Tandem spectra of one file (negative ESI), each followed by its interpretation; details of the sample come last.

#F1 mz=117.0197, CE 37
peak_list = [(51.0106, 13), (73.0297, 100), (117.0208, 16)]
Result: Ion formula C4H5O4-; adduct and structure open. This scan alone may not settle the call. The spectrum may be mixed. tR 822 s.
Assigned peaks: m/z 117.0208 C4H5O4- precursor | m/z 73.0297 C3H5O2- loss of CO2

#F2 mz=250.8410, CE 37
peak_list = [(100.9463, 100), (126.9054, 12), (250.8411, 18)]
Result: Likely inorganic or metal-containing ion. tR 828 s.

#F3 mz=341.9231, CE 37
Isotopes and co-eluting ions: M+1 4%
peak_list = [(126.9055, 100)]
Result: Likely inorganic or metal-containing ion. tR 828 s.

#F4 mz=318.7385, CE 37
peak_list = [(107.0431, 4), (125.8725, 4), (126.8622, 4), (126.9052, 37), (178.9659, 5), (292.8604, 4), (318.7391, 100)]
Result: Likely inorganic or metal-containing ion. tR 829 s.

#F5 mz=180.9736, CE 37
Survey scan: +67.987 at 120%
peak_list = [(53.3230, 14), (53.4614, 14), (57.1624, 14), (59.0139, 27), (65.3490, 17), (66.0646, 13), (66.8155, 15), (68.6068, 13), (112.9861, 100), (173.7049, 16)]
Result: Probably not a sample metabolite as such: salt cluster ion, C3HO4F3Na-. This scan alone may not settle the call. tR 830 s.

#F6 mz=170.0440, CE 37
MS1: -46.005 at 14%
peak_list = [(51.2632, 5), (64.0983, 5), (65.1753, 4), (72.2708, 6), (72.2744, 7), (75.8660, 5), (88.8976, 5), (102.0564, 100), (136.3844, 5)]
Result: Ion formula probably C5H9NNaO4-. Another ion of the same compound would help confirm this. tR 830 s.
Assigned peaks: m/z 102.0564 C4H8NO2- loss of CHNaO2

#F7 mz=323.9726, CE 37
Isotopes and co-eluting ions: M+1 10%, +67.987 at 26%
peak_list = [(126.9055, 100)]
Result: Likely inorganic or metal-containing ion. tR 834 s.

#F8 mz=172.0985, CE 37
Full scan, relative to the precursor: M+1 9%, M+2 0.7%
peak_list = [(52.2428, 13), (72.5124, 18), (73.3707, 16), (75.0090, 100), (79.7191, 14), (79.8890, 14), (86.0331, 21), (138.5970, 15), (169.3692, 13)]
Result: C8H14NO3-; most likely C8H15NO3 as [M-H]-. No structure assigned. Some main peaks are unassigned, so the spectrum may be mixed. tR 834 s.

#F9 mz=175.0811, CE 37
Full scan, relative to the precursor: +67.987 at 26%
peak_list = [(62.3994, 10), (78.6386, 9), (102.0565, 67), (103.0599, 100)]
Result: Ion formula C7H12NO4-; adduct and structure open. The selected precursor is its M+1 isotope peak. tR 834 s.

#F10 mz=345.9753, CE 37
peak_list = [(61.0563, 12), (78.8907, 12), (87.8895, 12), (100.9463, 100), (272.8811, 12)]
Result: Likely inorganic or metal-containing ion. tR 835 s.

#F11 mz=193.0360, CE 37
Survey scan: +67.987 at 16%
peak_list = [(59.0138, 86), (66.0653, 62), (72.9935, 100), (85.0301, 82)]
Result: [M-H]- of C6H10O7; a weak lead is 5-Keto-D-gluconate, O=C(O)C(O)C(O)C(O)C(=O)CO or something close to it. tR 836 s.
Possible structures for C6H10O7 [M-H]- (probability): 5-Keto-D-gluconate, O=C(O)C(O)C(O)C(O)C(=O)CO, p=0.43 | sorbosonic acid, O=C(O)C(=O)C(O)C(O)C(O)CO, p=0.14 | Glucuronic acid, O=C(O)C1OC(O)C(O)C(O)C1O, p=0.13 | not listed, p=0.30
Assigned peaks: m/z 85.0301 C4H5O2- | m/z 72.9935 C2HO3- | m/z 59.0138 C2H3O2-

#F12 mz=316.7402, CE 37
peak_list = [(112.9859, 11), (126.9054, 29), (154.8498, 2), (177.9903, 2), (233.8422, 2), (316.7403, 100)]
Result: Likely inorganic or metal-containing ion. tR 837 s.

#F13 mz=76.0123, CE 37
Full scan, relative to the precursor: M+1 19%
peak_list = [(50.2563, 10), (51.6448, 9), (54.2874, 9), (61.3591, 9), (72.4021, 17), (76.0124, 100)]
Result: Ion formula C2H3O3-; adduct and structure open. The selected precursor is its M+1 isotope peak. tR 838 s.

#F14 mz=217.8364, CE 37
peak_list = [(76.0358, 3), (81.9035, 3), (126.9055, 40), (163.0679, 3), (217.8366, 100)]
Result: Likely inorganic or metal-containing ion. tR 841 s.

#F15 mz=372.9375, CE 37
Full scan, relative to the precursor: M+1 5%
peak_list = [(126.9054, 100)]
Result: Likely inorganic or metal-containing ion. tR 842 s.

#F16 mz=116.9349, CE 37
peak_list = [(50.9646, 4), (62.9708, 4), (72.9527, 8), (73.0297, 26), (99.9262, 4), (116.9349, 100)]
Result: Ion formula probably C3H2Br-. The spectrum may be mixed. tR 852 s.

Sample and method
Source: Mus musculus
MS platform: Thermo Q Exactive Plus Orbitrap
Sample metadata: treatment: 5 mM glutamine resupply after glutamine-free medium; material: primary hepatocytes; time: 60 min after glutamine; genotype: wild type; chromatography: Other; HILICpak VT50 2D column (150 mm x 2.0 mm, 5 µm particle size, Shodex, Japan)
Title: GLS2KO vs WT mouse hepatocytes
Accession: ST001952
